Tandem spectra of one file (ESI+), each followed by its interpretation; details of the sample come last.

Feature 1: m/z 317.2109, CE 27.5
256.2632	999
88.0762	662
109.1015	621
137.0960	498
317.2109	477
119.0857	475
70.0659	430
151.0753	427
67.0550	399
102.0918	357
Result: By mass alone: 137.0960 C9H13O+, 119.0857 C9H11+, 109.1015 C8H13+, 102.0918 C5H12NO+, 88.0762 C4H10NO+.

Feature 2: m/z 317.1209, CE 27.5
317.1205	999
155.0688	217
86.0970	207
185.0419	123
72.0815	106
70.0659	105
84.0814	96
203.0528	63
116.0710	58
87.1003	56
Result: Precursor loses C6H10O5 to 155.0688. By mass alone: 116.0710 C5H10NO2+.

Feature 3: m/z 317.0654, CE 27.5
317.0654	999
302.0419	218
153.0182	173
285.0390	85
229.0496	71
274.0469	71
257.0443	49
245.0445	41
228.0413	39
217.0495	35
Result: Precursor loses CH4O to 285.0390, C2H4O2 to 257.0443.

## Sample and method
Species named by the depositors: Vachellia farnesiana
Mass spectrometer: Q Exactive
Project: Reference metabolome of Vachellia farnesiana, several tissues, redundant spectra removed
